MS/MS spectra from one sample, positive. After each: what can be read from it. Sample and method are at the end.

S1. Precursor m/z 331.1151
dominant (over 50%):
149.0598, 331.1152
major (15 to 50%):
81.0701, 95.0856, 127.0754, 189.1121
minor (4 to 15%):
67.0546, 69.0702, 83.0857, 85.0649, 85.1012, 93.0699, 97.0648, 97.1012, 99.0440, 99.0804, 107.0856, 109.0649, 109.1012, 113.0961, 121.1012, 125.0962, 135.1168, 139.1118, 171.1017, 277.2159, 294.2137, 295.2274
Ion formula probably C18H19O6+. This scan alone may not settle the call. Elutes at 3.1 min.
Peak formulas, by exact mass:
67.0546 = C5H7+
69.0702 = C5H9+
81.0701 = C6H9+
83.0857 = C6H11+
85.0649 = C5H9O+
85.1012 = C6H13+
93.0699 = C7H9+
95.0856 = C7H11+
97.0648 = C6H9O+
97.1012 = C7H13+
99.0440 = C5H7O2+
99.0804 = C6H11O+
107.0856 = C8H11+
109.0649 = C7H9O+
109.1012 = C8H13+
113.0961 = C7H13O+
121.1012 = C9H13+
125.0962 = C8H13O+
127.0754 = C7H11O2+
135.1168 = C10H15+
149.0598 = C9H9O2+
331.1152 = precursor

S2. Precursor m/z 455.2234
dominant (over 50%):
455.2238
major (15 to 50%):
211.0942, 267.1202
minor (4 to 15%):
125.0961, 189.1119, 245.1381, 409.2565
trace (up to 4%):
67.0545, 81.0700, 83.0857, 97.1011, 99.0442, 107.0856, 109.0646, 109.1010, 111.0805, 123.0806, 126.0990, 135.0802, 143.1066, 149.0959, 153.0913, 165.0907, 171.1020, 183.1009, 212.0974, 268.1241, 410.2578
Ion formula probably C21H36NaO9+. Elutes at 3.1 min.
Peak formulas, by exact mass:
81.0700 = C6H9+
83.0857 = C6H11+
97.1011 = C7H13+
99.0442 = C5H7O2+
107.0856 = C8H11+
109.1010 = C8H13+
111.0805 = C7H11O+
123.0806 = C8H11O+
125.0961 = C8H13O+
135.0802 = C9H11O+
143.1066 = C8H15O2+
153.0913 = C9H13O2+
171.1020 = C9H15O3+
189.1119 = C9H17O4+
211.0942 = C9H16NaO4+
245.1381 = C12H21O5+
267.1202 = C12H20NaO5+
455.2238 = precursor

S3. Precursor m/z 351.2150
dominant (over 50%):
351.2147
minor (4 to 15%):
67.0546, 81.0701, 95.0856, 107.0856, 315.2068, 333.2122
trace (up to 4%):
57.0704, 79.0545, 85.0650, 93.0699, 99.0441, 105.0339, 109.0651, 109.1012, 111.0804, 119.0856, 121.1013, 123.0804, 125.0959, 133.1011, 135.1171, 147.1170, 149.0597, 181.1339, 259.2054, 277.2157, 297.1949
Ion C18H32NaO5+, likely [M+Na]+ of C18H32O5; structure open. Another ion of the same compound would help confirm this. Elutes at 3.1 min.
Peak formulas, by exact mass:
57.0704 = C4H9+
67.0546 = C5H7+
79.0545 = C6H7+
81.0701 = C6H9+
85.0650 = C5H9O+
93.0699 = C7H9+
95.0856 = C7H11+
99.0441 = C5H7O2+
105.0339 = C7H5O+
107.0856 = C8H11+
109.0651 = C7H9O+
109.1012 = C8H13+
111.0804 = C7H11O+
119.0856 = C9H11+
121.1013 = C9H13+
123.0804 = C8H11O+
125.0959 = C8H13O+
133.1011 = C10H13+
135.1171 = C10H15+
147.1170 = C11H15+
149.0597 = C9H9O2+
259.2054 = C18H27O+ loss of H5NaO4
351.2147 = precursor

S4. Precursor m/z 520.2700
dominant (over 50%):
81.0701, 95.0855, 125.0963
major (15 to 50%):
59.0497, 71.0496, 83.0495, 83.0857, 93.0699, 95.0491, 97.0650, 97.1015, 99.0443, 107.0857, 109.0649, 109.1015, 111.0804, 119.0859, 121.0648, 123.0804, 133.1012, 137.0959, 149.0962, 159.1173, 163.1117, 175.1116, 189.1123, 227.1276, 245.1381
Small ions: 159.1173 C12H15+, 133.1012 C10H13+, 119.0859 C9H11+, 109.1015 C8H13+, 107.0857 C8H11+, 97.1015 C7H13+, 95.0855 C7H11+, 93.0699 C7H9+, 83.0857 C6H11+, 81.0701 C6H9+, 59.0497 C3H7O+. Ranked ion formulas (unconfirmed): C31H38NO6+, score 0.22. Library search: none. Elutes at 3.1 min.

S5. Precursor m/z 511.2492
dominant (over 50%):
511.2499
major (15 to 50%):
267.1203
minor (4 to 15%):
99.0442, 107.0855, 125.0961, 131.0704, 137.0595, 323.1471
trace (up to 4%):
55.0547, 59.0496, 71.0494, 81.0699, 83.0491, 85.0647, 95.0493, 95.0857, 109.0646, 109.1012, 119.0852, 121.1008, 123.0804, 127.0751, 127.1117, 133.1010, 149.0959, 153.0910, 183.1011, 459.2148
Ion formula probably C24H40NaO10+. Elutes at 3.1 min.
Peak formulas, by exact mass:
55.0547 = C4H7+
59.0496 = C3H7O+
71.0494 = C4H7O+
81.0699 = C6H9+
83.0491 = C5H7O+
85.0647 = C5H9O+
95.0493 = C6H7O+
95.0857 = C7H11+
99.0442 = C5H7O2+
107.0855 = C8H11+
109.0646 = C7H9O+
109.1012 = C8H13+
119.0852 = C9H11+
121.1008 = C9H13+
123.0804 = C8H11O+
125.0961 = C8H13O+
127.0751 = C7H11O2+
127.1117 = C8H15O+
131.0704 = C6H11O3+
133.1010 = C10H13+
137.0595 = C8H9O2+
149.0959 = C10H13O+
153.0910 = C9H13O2+
183.1011 = C10H15O3+
267.1203 = C12H20NaO5+
511.2499 = precursor

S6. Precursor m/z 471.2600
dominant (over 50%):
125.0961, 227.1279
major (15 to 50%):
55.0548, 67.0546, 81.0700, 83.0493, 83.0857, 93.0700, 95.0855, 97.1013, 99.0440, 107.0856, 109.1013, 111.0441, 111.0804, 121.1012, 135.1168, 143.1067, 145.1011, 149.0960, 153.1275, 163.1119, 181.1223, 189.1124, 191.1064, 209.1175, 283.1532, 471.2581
Ion formula probably C24H39O9+. Elutes at 3.1 min.
Peak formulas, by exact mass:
55.0548 = C4H7+
67.0546 = C5H7+
81.0700 = C6H9+
83.0493 = C5H7O+
83.0857 = C6H11+
93.0700 = C7H9+
95.0855 = C7H11+
97.1013 = C7H13+
99.0440 = C5H7O2+
107.0856 = C8H11+
109.1013 = C8H13+
111.0441 = C6H7O2+
111.0804 = C7H11O+
121.1012 = C9H13+
125.0961 = C8H13O+
135.1168 = C10H15+
143.1067 = C8H15O2+
145.1011 = C11H13+
149.0960 = C10H13O+
153.1275 = C10H17O+
163.1119 = C11H15O+
181.1223 = C11H17O2+
189.1124 = C9H17O4+
191.1064 = C12H15O2+
209.1175 = C12H17O3+
227.1279 = C12H19O4+
283.1532 = C15H23O5+
471.2581 = precursor

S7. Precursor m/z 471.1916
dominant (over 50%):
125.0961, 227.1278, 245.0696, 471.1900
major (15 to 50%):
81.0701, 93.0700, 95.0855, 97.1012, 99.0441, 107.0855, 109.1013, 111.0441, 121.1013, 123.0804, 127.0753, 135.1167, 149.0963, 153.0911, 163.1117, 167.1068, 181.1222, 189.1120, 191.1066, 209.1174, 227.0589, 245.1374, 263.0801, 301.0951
Small ions: 135.1167 C10H15+, 121.1013 C9H13+, 109.1013 C8H13+, 107.0855 C8H11+, 97.1012 C7H13+, 95.0855 C7H11+, 93.0700 C7H9+, 81.0701 C6H9+. No confident formula. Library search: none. Elutes at 3.1 min.

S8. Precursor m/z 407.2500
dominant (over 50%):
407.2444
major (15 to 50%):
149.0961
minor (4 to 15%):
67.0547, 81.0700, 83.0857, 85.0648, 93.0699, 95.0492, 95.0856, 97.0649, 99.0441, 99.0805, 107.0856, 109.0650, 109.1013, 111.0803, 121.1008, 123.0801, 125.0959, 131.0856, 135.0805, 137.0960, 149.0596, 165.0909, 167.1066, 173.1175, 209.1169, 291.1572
Small ions: 131.0856 C10H11+, 121.1008 C9H13+, 109.1013 C8H13+, 107.0856 C8H11+, 95.0856 C7H11+, 93.0699 C7H9+, 83.0857 C6H11+, 81.0700 C6H9+, 67.0547 C5H7+. Ranked ion formulas (unconfirmed): C17H35N4O7+, score 0.11. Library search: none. Elutes at 3.1 min.

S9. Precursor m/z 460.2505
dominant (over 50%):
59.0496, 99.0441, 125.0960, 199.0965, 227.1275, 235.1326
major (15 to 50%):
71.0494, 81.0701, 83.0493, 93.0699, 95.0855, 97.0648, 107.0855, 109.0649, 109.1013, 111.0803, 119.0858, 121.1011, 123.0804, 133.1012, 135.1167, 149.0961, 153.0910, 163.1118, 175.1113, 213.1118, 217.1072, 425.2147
Ion formula probably C22H38NO9+. Elutes at 3.1 min.
Peak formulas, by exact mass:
59.0496 = C3H7O+
71.0494 = C4H7O+
81.0701 = C6H9+
83.0493 = C5H7O+
93.0699 = C7H9+
95.0855 = C7H11+
97.0648 = C6H9O+
99.0441 = C5H7O2+
107.0855 = C8H11+
109.0649 = C7H9O+
109.1013 = C8H13+
111.0803 = C7H11O+
119.0858 = C9H11+
121.1011 = C9H13+
123.0804 = C8H11O+
125.0960 = C8H13O+
133.1012 = C10H13+
135.1167 = C10H15+
149.0961 = C10H13O+
153.0910 = C9H13O2+
163.1118 = C11H15O+
175.1113 = C12H15O+
199.0965 = C10H15O4+
213.1118 = C11H17O4+
217.1072 = C10H17O5+
227.1275 = C12H19O4+
235.1326 = C14H19O3+
425.2147 = C22H33O8+ loss of H2O + NH3

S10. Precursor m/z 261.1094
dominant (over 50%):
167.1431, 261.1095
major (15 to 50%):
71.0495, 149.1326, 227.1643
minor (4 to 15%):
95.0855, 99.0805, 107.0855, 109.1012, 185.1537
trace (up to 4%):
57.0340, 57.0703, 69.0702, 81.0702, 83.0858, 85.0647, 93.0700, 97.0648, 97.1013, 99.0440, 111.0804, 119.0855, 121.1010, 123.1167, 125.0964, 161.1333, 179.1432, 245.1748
Ion formula C13H18NaO4+; adduct and structure open. Another ion of the same compound would help confirm this. Elutes at 3.1 min.

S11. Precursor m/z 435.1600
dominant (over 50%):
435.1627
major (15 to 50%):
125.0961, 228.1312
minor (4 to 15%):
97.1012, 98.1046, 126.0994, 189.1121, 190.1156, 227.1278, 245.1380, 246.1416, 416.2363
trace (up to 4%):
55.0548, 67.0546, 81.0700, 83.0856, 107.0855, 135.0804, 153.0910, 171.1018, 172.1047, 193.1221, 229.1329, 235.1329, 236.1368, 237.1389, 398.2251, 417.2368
Small ions: 107.0855 C8H11+, 97.1012 C7H13+, 83.0856 C6H11+, 81.0700 C6H9+, 67.0546 C5H7+, 55.0548 C4H7+. No confident formula. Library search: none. Elutes at 3.1 min.

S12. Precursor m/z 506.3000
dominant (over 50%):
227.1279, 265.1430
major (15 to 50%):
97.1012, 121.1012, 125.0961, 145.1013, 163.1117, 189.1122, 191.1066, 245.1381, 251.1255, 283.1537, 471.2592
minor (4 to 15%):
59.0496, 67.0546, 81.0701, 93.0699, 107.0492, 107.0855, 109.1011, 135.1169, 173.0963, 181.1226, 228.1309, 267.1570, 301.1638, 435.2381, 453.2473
Ion formula probably C24H44NO10+. Elutes at 3.0 min.
Peak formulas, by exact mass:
59.0496 = C3H7O+
67.0546 = C5H7+
81.0701 = C6H9+
93.0699 = C7H9+
97.1012 = C7H13+
107.0492 = C7H7O+
107.0855 = C8H11+
109.1011 = C8H13+
121.1012 = C9H13+
125.0961 = C8H13O+
135.1169 = C10H15+
145.1013 = C11H13+
163.1117 = C11H15O+
173.0963 = C12H13O+
181.1226 = C11H17O2+
189.1122 = C9H17O4+
191.1066 = C12H15O2+
227.1279 = C12H19O4+
245.1381 = C12H21O5+
265.1430 = C15H21O4+
283.1537 = C15H23O5+
301.1638 = C15H25O6+
435.2381 = C24H35O7+ loss of H9NO3
453.2473 = C24H37O8+ loss of 2 H2O + NH3
471.2592 = C24H39O9+ loss of H2O + NH3

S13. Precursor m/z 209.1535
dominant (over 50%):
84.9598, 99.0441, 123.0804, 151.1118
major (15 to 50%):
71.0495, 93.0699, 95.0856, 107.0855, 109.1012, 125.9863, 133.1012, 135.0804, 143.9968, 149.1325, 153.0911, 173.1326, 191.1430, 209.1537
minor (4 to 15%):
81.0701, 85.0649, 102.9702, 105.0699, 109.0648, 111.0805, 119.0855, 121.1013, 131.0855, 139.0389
Ion C13H21O2+, likely [M+H]+ of C13H20O2; structure open. Elutes at 3.1 min.
Peak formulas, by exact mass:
71.0495 = C4H7O+
81.0701 = C6H9+
85.0649 = C5H9O+
93.0699 = C7H9+
95.0856 = C7H11+
99.0441 = C5H7O2+
105.0699 = C8H9+
107.0855 = C8H11+
109.0648 = C7H9O+
109.1012 = C8H13+
111.0805 = C7H11O+ loss of C6H10O
119.0855 = C9H11+ loss of C4H10O2
121.1013 = C9H13+ loss of C4H8O2
123.0804 = C8H11O+ loss of C5H10O
131.0855 = C10H11+ loss of C3H10O2
133.1012 = C10H13+ loss of C3H8O2
135.0804 = C9H11O+ loss of C4H10O
149.1325 = C11H17+ loss of C2H4O2
151.1118 = C10H15O+ loss of C3H6O
153.0911 = C9H13O2+ loss of C4H8
173.1326 = C13H17+ loss of 2 H2O
191.1430 = C13H19O+ loss of H2O
209.1537 = precursor
Candidates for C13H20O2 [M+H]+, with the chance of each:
CC(=O)C=CC12OC1(C)CCCC2(C)C (0.07)
CC(=O)C=CC1C(C)=CC(O)CC1(C)C (0.06)
not listed (0.87)

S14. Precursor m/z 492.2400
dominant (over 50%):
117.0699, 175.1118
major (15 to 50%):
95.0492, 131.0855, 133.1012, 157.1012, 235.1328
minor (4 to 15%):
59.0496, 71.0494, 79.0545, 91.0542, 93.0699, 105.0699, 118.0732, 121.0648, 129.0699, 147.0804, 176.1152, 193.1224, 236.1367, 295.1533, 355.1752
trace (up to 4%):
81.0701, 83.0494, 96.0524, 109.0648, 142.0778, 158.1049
Ion C22H38NO11+, likely [M+NH4]+ of C22H34O11; structure open. Elutes at 3.1 min.
Peak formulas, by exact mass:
59.0496 = C3H7O+
71.0494 = C4H7O+
79.0545 = C6H7+
91.0542 = C7H7+
93.0699 = C7H9+
95.0492 = C6H7O+
105.0699 = C8H9+
117.0699 = C9H9+
121.0648 = C8H9O+
129.0699 = C10H9+
131.0855 = C10H11+
133.1012 = C10H13+
147.0804 = C10H11O+
157.1012 = C12H13+
175.1118 = C12H15O+
193.1224 = C12H17O2+
235.1328 = C14H19O3+
295.1533 = C16H23O5+
355.1752 = C18H27O7+

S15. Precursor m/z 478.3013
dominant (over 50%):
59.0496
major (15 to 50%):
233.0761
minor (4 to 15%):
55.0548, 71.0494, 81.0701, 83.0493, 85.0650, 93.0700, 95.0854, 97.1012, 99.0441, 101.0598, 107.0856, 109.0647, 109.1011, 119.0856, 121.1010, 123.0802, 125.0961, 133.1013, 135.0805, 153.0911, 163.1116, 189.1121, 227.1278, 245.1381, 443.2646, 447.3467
Ion C23H44NO9+, likely [M+NH4]+ of C23H40O9; structure open. Elutes at 3.1 min.
Peak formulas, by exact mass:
55.0548 = C4H7+
59.0496 = C3H7O+
71.0494 = C4H7O+
81.0701 = C6H9+
83.0493 = C5H7O+
85.0650 = C5H9O+
93.0700 = C7H9+
95.0854 = C7H11+
97.1012 = C7H13+
99.0441 = C5H7O2+
101.0598 = C5H9O2+
107.0856 = C8H11+
109.0647 = C7H9O+
109.1011 = C8H13+
119.0856 = C9H11+
121.1010 = C9H13+
123.0802 = C8H11O+
125.0961 = C8H13O+
133.1013 = C10H13+
135.0805 = C9H11O+
153.0911 = C9H13O2+
163.1116 = C11H15O+
189.1121 = C9H17O4+
227.1278 = C12H19O4+
245.1381 = C12H21O5+
443.2646 = C23H39O8+ loss of H2O + NH3

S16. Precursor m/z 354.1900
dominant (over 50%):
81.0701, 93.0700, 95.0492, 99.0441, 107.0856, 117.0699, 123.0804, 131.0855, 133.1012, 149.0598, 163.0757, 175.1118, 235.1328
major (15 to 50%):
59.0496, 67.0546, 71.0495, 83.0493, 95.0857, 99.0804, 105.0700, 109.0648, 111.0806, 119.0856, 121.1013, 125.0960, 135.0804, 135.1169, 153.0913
Ranked ion formulas (unconfirmed): C18H28NO6+, score 0.62. Under C18H28NO6+: fragments: 235.1328 C14H19O3+, 175.1118 C12H15O+, 163.0757 C10H11O2+, 153.0913 C9H13O2+, 149.0598 C9H9O2+, 135.1169 C10H15+, 135.0804 C9H11O+, 133.1012 C10H13+, 131.0855 C10H11+, 125.0960 C8H13O+, 123.0804 C8H11O+, 121.1013 C9H13+, 119.0856 C9H11+, 117.0699 C9H9+, 111.0806 C7H11O+, 109.0648 C7H9O+, 107.0856 C8H11+, 105.0700 C8H9+, 99.0804 C6H11O+, 99.0441 C5H7O2+, 95.0857 C7H11+, 95.0492 C6H7O+, 93.0700 C7H9+, 83.0493 C5H7O+, 81.0701 C6H9+, 71.0495 C4H7O+, 67.0546 C5H7+, 59.0496 C3H7O+. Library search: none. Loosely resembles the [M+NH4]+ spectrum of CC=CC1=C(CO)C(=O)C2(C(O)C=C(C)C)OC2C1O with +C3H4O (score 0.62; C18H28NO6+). Elutes at 3.1 min.

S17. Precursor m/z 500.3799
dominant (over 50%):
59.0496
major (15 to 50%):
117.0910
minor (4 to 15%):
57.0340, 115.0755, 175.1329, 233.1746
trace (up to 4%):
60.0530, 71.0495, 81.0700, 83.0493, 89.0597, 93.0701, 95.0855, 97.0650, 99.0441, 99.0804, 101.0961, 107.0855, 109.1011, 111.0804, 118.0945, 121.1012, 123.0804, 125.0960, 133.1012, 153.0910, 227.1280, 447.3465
[M+NH4]+ of C24H50O9, probably PPG (8), CC(O)COC(C)COC(C)COC(C)COC(C)COC(C)COC(C)COC(C)CO. Elutes at 3.1 min.
Peak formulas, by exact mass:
57.0340 = C3H5O+
59.0496 = C3H7O+
115.0755 = C6H11O2+
117.0910 = C6H13O2+
175.1329 = C9H19O3+
233.1746 = C12H25O4+
Candidates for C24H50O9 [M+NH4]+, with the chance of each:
PPG (8), CC(O)COC(C)COC(C)COC(C)COC(C)COC(C)COC(C)COC(C)CO (0.70)
CC(O)COC(C)COC(C)COC(C)COCC(C)OCC(C)OCC(C)OCC(C)O (0.06)
not listed (0.24)

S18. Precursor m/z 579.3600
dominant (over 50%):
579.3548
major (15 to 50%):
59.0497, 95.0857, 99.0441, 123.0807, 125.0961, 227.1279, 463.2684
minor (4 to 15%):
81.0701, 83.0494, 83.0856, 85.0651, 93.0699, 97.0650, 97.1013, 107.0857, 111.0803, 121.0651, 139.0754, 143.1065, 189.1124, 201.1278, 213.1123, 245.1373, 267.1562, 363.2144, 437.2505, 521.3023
Small ions: 107.0857 C8H11+, 97.1013 C7H13+, 95.0857 C7H11+, 93.0699 C7H9+, 83.0856 C6H11+, 81.0701 C6H9+, 59.0497 C3H7O+. No confident formula. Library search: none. Elutes at 3.1 min.

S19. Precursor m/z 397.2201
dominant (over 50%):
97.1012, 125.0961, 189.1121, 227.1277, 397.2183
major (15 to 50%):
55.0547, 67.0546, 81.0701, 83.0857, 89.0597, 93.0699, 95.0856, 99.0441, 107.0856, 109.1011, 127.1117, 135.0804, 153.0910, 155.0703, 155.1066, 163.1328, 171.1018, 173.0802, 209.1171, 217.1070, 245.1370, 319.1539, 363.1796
Small ions: 163.1328 C8H19O3+, 109.1011 C8H13+, 107.0856 C8H11+, 97.1012 C7H13+, 95.0856 C7H11+, 93.0699 C7H9+, 89.0597 C4H9O2+, 83.0857 C6H11+, 81.0701 C6H9+, 67.0546 C5H7+, 55.0547 C4H7+. Often a marker: 89.0597 (polyethylene glycol unit); isomers are possible. Ranked ion formulas (unconfirmed): C21H33O7+, score 0.33. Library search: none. Elutes at 3.1 min.

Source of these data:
Organism: Homo sapiens
MS platform: Q Exactive
Extract: ethanol-water (9:1)
Time: day 5
Method: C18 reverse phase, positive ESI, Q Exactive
Material: oral cavity swab
